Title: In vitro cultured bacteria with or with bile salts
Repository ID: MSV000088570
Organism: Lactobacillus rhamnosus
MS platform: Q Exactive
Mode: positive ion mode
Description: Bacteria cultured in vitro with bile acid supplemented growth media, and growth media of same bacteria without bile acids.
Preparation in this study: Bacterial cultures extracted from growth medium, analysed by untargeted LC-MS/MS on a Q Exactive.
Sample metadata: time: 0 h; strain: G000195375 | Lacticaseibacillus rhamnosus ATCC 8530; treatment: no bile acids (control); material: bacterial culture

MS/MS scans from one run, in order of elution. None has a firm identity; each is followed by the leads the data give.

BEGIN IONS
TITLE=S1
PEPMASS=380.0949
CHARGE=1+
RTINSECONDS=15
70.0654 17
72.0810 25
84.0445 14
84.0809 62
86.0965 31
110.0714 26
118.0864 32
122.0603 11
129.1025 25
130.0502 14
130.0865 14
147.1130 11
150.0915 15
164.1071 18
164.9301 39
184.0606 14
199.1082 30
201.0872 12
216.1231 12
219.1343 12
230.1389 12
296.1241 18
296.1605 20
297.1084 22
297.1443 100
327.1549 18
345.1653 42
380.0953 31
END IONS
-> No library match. Formula: undetermined. Fragments with one fitting formula: 164.1071 C10H14NO+, 150.0915 C9H12NO+, 147.1130 C6H15N2O2+, 130.0865 C6H12NO2+, 130.0502 C5H8NO3+, 129.1025 C6H13N2O+, 122.0603 C7H8NO+, 118.0864 C5H12NO2+, 110.0714 C5H8N3+, 86.0965 C5H12N+, 84.0809 C5H10N+, 84.0445 C4H6NO+, 72.0810 C4H10N+, 70.0654 C4H8N+.

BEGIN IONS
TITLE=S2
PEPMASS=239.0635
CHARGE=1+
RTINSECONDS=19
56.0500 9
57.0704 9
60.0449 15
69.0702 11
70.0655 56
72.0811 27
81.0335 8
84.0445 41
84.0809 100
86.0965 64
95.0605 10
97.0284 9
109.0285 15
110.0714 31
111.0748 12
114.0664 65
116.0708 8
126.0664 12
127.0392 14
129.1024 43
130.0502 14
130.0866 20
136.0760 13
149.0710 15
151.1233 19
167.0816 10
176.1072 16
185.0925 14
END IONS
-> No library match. Formula: undetermined. Fragments with one fitting formula: 167.0816 C8H11N2O2+, 130.0866 C6H12NO2+, 130.0502 C5H8NO3+, 127.0392 C6H7O3+, 116.0708 C5H10NO2+, 109.0285 C6H5O2+, 97.0284 C5H5O2+, 95.0605 C5H7N2+, 84.0809 C5H10N+, 84.0445 C4H6NO+, 81.0335 C5H5O+, 72.0811 C4H10N+, 70.0655 C4H8N+, 60.0449 C2H6NO+, 57.0704 C4H9+, 56.0500 C3H6N+.

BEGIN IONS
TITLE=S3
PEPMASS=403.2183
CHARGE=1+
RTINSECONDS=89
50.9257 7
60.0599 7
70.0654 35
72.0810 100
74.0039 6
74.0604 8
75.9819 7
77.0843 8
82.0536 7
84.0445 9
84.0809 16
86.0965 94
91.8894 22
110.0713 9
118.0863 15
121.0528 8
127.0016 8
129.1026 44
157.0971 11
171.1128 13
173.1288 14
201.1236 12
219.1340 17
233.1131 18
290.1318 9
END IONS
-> Best ion formula, uncertain: C17H31N4O7+.
Fragment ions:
m/z 70.0654 C4H8N+
m/z 72.0810 C4H10N+
m/z 74.0604 C3H8NO+
m/z 84.0445 C4H6NO+
m/z 84.0809 C5H10N+
m/z 86.0965 C5H12N+
m/z 110.0713 C5H8N3+
m/z 118.0863 C5H12NO2+
m/z 129.1026 C6H13N2O+
m/z 157.0971 C7H13N2O2+
m/z 171.1128 C8H15N2O2+
m/z 173.1288 C8H17N2O2+
m/z 201.1236 C9H17N2O3+
m/z 219.1340 C9H19N2O4+
m/z 233.1131 C9H17N2O5+

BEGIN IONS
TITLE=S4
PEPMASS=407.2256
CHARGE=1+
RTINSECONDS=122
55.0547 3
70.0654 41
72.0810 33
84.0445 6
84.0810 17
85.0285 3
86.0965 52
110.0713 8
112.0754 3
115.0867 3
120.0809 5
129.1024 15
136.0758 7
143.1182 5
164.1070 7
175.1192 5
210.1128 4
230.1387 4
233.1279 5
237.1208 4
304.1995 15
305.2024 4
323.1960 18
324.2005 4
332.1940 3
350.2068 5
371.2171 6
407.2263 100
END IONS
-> Best ion formula, uncertain: C18H32N4NaO5+. Another ion of the same compound would help confirm this.
Fragment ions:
m/z 55.0547 C4H7+
m/z 70.0654 C4H8N+
m/z 72.0810 C4H10N+
m/z 84.0445 C4H6NO+
m/z 84.0810 C5H10N+
m/z 85.0285 C4H5O2+
m/z 86.0965 C5H12N+
m/z 110.0713 C5H8N3+
m/z 112.0754 C6H10NO+
m/z 115.0867 C5H11N2O+
m/z 120.0809 C8H10N+
m/z 129.1024 C6H13N2O+
m/z 136.0758 C8H10NO+
m/z 143.1182 C7H15N2O+
m/z 164.1070 C10H14NO+
m/z 175.1192 C6H15N4O2+
m/z 210.1128 C11H16NO3+
m/z 230.1387 C11H20NO4+
m/z 233.1279 C13H17N2O2+
m/z 237.1208 C10H18N2NaO3+
m/z 304.1995 C15H27N3NaO2+
m/z 323.1960 C17H27N2O4+ loss of CH5N2NaO
m/z 332.1940 C16H27N3NaO3+ loss of C2H5NO2
m/z 407.2263 precursor

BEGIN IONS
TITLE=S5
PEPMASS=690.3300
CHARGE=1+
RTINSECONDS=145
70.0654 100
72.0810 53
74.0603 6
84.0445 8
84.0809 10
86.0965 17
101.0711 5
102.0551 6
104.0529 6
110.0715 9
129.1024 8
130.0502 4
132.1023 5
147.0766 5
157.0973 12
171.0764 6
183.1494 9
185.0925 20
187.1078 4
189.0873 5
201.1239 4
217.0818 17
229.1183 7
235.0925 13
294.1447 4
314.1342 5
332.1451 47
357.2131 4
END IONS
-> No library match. Formula: undetermined. Fragments with one fitting formula: 171.0764 C7H11N2O3+, 157.0973 C7H13N2O2+, 129.1024 C6H13N2O+, 110.0715 C5H8N3+, 102.0551 C4H8NO2+, 101.0711 C4H9N2O+, 86.0965 C5H12N+, 84.0809 C5H10N+, 84.0445 C4H6NO+, 74.0603 C3H8NO+, 72.0810 C4H10N+, 70.0654 C4H8N+.

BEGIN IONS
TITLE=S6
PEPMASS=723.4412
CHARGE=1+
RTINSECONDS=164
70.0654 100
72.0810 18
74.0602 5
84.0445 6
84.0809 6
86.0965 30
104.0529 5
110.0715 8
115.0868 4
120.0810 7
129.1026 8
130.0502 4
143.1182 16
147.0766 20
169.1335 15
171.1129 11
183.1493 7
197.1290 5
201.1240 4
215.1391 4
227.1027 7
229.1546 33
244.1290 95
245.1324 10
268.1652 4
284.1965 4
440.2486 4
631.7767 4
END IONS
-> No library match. Formula: undetermined. Fragments with one fitting formula: 171.1129 C8H15N2O2+, 147.0766 C5H11N2O3+, 143.1182 C7H15N2O+, 129.1026 C6H13N2O+, 120.0810 C8H10N+, 110.0715 C5H8N3+, 86.0965 C5H12N+, 84.0809 C5H10N+, 84.0445 C4H6NO+, 72.0810 C4H10N+, 70.0654 C4H8N+.

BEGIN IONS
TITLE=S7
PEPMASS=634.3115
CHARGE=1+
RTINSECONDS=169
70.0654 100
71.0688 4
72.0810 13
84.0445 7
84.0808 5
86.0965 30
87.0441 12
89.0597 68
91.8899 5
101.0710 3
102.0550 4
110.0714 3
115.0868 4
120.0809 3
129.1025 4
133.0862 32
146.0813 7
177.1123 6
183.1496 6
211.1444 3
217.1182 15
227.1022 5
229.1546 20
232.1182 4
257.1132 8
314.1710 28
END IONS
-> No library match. Formula: undetermined. Fragments with one fitting formula: 146.0813 C6H12NO3+, 133.0862 C6H13O3+, 89.0597 C4H9O2+, 87.0441 C4H7O2+, 86.0965 C5H12N+, 84.0445 C4H6NO+, 72.0810 C4H10N+, 70.0654 C4H8N+.

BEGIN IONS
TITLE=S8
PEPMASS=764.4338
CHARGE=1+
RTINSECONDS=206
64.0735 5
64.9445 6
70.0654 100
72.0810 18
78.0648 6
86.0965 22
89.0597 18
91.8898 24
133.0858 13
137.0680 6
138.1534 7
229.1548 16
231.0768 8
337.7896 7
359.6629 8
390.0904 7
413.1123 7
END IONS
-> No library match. Formula: undetermined. Fragments with one fitting formula: 133.0858 C6H13O3+, 89.0597 C4H9O2+, 86.0965 C5H12N+, 72.0810 C4H10N+, 70.0654 C4H8N+.

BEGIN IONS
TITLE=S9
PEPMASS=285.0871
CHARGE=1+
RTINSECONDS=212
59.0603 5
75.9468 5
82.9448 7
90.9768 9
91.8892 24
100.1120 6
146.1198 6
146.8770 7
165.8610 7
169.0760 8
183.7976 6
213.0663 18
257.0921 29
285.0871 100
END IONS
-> Best ion formula, uncertain: C15H13N2O4+.

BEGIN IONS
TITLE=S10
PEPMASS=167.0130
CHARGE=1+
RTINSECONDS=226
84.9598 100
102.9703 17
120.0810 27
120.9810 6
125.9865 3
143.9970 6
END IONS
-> Likely calcium adduct ion: CaC5H7N2O2+.

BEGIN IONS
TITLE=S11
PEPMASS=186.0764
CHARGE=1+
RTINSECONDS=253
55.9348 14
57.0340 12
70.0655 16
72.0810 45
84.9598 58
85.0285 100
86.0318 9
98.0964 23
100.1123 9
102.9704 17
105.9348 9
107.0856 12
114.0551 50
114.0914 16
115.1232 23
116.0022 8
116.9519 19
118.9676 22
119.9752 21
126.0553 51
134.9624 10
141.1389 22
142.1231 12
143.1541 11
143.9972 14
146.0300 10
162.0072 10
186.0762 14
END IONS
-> Best ion formula, uncertain: C8H12NO4+.
Fragment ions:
m/z 57.0340 C3H5O+
m/z 70.0655 C4H8N+
m/z 72.0810 C4H10N+
m/z 85.0285 C4H5O2+
m/z 98.0964 C6H12N+ loss of C2O4
m/z 114.0551 C5H8NO2+ loss of C3H4O2
m/z 114.0914 C6H12NO+ loss of C2O3
m/z 126.0553 C6H8NO2+ loss of C2H4O2
m/z 186.0762 precursor

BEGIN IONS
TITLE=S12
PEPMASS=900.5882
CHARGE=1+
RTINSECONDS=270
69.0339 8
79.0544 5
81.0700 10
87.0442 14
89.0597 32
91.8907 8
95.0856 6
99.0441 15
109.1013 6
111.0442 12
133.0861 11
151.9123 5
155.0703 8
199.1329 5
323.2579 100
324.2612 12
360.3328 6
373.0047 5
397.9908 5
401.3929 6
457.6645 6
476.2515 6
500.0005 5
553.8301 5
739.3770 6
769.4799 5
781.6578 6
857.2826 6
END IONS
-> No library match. Formula: undetermined. Fragments with one fitting formula: 155.0703 C8H11O3+, 133.0861 C6H13O3+, 111.0442 C6H7O2+, 109.1013 C8H13+, 99.0441 C5H7O2+, 95.0856 C7H11+, 89.0597 C4H9O2+, 87.0442 C4H7O2+, 81.0700 C6H9+, 69.0339 C4H5O+.

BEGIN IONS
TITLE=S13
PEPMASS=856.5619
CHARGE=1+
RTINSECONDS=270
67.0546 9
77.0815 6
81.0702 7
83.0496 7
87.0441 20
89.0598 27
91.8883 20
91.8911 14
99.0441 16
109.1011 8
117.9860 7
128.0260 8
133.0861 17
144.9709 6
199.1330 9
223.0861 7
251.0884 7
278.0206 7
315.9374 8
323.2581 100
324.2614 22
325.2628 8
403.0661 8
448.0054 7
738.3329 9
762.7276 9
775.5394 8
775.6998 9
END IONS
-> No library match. Formula: undetermined. Fragments with one fitting formula: 133.0861 C6H13O3+, 109.1011 C8H13+, 99.0441 C5H7O2+, 89.0598 C4H9O2+, 87.0441 C4H7O2+, 83.0496 C5H7O+, 81.0702 C6H9+, 67.0546 C5H7+.

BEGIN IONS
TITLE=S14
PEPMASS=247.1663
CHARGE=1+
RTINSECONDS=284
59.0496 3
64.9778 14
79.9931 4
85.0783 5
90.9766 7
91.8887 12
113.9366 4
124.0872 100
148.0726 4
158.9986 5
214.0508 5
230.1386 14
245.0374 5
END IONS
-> Best ion formula, uncertain: C12H19N6+. This scan alone may not settle the call.
Fragment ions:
m/z 124.0872 C6H10N3+

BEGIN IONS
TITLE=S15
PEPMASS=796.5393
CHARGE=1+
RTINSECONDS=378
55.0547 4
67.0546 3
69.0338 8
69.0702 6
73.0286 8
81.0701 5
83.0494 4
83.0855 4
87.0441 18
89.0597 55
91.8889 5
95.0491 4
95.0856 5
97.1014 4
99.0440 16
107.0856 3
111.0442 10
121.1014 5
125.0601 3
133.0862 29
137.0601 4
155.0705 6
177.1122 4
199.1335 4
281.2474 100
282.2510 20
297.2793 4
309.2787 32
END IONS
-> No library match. Formula: undetermined. Fragments with one fitting formula: 155.0705 C8H11O3+, 133.0862 C6H13O3+, 121.1014 C9H13+, 111.0442 C6H7O2+, 99.0440 C5H7O2+, 95.0856 C7H11+, 89.0597 C4H9O2+, 87.0441 C4H7O2+, 81.0701 C6H9+, 73.0286 C3H5O2+, 69.0702 C5H9+, 69.0338 C4H5O+.

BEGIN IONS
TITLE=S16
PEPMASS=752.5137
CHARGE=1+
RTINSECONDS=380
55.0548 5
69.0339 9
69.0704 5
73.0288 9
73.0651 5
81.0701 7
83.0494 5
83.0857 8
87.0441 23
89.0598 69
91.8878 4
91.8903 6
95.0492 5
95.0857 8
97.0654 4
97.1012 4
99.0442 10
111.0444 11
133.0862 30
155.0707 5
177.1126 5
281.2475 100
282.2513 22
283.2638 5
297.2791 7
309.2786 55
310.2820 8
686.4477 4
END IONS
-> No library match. Candidate ion formulas, none certain: C38H74NO13+ (score 0.24, explains 87%). Fragments with one fitting formula: 155.0707 C8H11O3+, 133.0862 C6H13O3+, 111.0444 C6H7O2+, 99.0442 C5H7O2+, 95.0857 C7H11+, 89.0598 C4H9O2+, 87.0441 C4H7O2+, 83.0857 C6H11+, 83.0494 C5H7O+, 81.0701 C6H9+, 73.0651 C4H9O+, 73.0288 C3H5O2+, 69.0704 C5H9+, 69.0339 C4H5O+, 55.0548 C4H7+.

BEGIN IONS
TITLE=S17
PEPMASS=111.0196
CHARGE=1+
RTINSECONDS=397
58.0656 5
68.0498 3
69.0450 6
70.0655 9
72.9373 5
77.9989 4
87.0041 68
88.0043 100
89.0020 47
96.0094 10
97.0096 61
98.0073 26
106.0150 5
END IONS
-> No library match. Formula: undetermined.

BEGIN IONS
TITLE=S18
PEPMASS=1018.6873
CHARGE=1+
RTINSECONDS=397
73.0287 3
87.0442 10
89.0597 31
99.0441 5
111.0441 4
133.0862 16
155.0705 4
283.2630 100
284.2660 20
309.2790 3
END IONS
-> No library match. Formula: undetermined. Fragments with one fitting formula: 133.0862 C6H13O3+, 99.0441 C5H7O2+, 89.0597 C4H9O2+, 87.0442 C4H7O2+.

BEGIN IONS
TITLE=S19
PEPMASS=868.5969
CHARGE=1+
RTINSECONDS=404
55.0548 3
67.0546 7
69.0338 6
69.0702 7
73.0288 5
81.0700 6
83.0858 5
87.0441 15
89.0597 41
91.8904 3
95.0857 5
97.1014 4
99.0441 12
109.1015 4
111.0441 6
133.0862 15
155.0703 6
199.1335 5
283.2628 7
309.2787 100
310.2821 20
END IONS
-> Best ion formula, uncertain: C42H87NNaO15+. Another ion of the same compound would help confirm this.
Fragment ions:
m/z 67.0546 C5H7+
m/z 69.0338 C4H5O+
m/z 69.0702 C5H9+
m/z 73.0288 C3H5O2+
m/z 81.0700 C6H9+
m/z 83.0858 C6H11+
m/z 87.0441 C4H7O2+
m/z 89.0597 C4H9O2+
m/z 95.0857 C7H11+
m/z 99.0441 C5H7O2+
m/z 109.1015 C8H13+
m/z 111.0441 C6H7O2+
m/z 133.0862 C6H13O3+
m/z 155.0703 C8H11O3+
m/z 199.1335 C11H19O3+
m/z 283.2628 C18H35O2+
m/z 309.2787 C20H37O2+
